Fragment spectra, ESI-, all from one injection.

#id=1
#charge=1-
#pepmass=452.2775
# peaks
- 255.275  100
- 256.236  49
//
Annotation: Best ion formula, uncertain: C21H43NO7P-. A better scan would help confirm this. tR 84.1 min. Collision energy 35.

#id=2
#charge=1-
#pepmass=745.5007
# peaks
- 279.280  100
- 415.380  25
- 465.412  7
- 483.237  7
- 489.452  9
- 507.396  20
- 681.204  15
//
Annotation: Candidate ion formulas, none certain: C42H69N2O9-, score 0.42. tR 83.7 min. Collision energy 35.

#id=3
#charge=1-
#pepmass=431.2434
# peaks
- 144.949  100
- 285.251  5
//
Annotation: Best ion formula, uncertain: C25H35O6-. A better scan would help confirm this. Some main peaks are unassigned, so the spectrum may be mixed. tR 83.6 min. Collision energy 35.

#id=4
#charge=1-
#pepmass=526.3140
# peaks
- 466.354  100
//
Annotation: Best ion formula, uncertain: C24H49NO9P-. A better scan would help confirm this. Some main peaks are unassigned, so the spectrum may be mixed. tR 83.8 min. Collision energy 35.

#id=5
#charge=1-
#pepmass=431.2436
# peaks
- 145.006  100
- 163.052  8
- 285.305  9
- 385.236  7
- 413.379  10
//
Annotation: Best ion formula, uncertain: C25H35O6-. Some main peaks are unassigned, so the spectrum may be mixed. tR 83.7 min. Collision energy 35.

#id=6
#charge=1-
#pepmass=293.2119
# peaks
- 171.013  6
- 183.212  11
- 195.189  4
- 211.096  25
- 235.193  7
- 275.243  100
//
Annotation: Best ion formula, uncertain: C18H29O3-. A better scan would help confirm this. Some main peaks are unassigned, so the spectrum may be mixed. tR 83.6 min. Collision energy 35.

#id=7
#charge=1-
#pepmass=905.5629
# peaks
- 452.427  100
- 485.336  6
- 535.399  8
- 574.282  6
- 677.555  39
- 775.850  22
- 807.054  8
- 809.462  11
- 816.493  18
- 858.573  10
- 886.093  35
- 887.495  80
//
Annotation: Tentatively the lipid LPE 16:0 (C21H44NO7P, [2M-H]-). This ion alone may not settle the call. tR 84.1 min. Collision energy 35.
Annotated peaks: 809.462 C39H73NO12P2-• | 535.399 C27H55N2O8- | 452.427 C32H54N-

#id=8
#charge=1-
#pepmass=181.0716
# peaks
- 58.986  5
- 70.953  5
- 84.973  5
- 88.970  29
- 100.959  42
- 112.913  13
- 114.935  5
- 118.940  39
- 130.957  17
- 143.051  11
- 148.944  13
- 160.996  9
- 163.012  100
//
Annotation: Best ion formula, uncertain: C6H13O6-. Some main peaks are unassigned, so the spectrum may be mixed. tR 83.9 min. Collision energy 35.

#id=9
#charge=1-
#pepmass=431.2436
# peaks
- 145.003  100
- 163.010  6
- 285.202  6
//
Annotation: Best ion formula, uncertain: C25H35O6-. A better scan would help confirm this. Some main peaks are unassigned, so the spectrum may be mixed. tR 83.7 min. Collision energy 35.

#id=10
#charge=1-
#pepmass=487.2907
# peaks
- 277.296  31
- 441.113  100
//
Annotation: Composition C25H43O9-; not identified further. A better scan would help confirm this. Some main peaks are unassigned, so the spectrum may be mixed. tR 84.0 min. Collision energy 35.

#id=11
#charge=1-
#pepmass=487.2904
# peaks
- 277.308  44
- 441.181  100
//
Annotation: Composition C25H43O9-; not identified further. A better scan would help confirm this. Some main peaks are unassigned, so the spectrum may be mixed. tR 83.8 min. Collision energy 35.

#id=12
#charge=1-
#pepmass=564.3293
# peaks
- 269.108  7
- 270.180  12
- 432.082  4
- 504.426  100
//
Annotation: Best ion formula, uncertain: C27H51NO9P-. A better scan would help confirm this. Some main peaks are unassigned, so the spectrum may be mixed. tR 83.6 min. Collision energy 35.

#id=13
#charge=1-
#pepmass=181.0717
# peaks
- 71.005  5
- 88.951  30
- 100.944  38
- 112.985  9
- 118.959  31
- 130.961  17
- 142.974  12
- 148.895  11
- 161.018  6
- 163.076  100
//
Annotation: Best ion formula, uncertain: C6H13O6-. Some main peaks are unassigned, so the spectrum may be mixed. tR 84.1 min. Collision energy 35.

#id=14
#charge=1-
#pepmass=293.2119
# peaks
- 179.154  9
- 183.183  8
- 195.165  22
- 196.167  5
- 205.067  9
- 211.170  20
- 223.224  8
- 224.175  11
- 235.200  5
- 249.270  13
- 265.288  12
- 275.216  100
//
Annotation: Best ion formula, uncertain: C18H29O3-. Some main peaks are unassigned, so the spectrum may be mixed. tR 83.7 min. Collision energy 35.

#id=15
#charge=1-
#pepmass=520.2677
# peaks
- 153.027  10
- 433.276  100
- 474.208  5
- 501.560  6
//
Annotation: Candidate ion formulas, none certain: C32H39FNO2S-, score 0.13. tR 83.5 min. Collision energy 35.

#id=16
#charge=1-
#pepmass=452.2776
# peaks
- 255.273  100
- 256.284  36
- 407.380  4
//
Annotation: Best ion formula, uncertain: C21H43NO7P-. A better scan would help confirm this. tR 84.0 min. Collision energy 35.

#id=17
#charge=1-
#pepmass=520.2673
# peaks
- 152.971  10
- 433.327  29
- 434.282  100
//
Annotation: Tentatively the lipid LPS 18:2 (C24H44NO9P, [M-H]-). A better scan would help confirm this. tR 83.7 min. Collision energy 35.

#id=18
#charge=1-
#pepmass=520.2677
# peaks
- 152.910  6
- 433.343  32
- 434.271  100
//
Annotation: Best ion formula, uncertain: C24H43NO9P-. A better scan would help confirm this. tR 83.8 min. Collision energy 35.

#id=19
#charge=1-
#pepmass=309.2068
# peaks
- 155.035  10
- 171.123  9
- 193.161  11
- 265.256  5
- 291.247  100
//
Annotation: Composition C18H29O4-; not identified further. A better scan would help confirm this. Some main peaks are unassigned, so the spectrum may be mixed. tR 83.9 min. Collision energy 35.

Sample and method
Listed for the study as a whole: Petroselinum crispum, blank sample
Acquired on: LTQ-FT (Thermo Fisher Scientific)
This injection: cultivar: Paramount; organism: Petroselinum crispum; tissue: shoot; treatment: cultivation shelf grown
Data set: LC-MS analysis of parsley
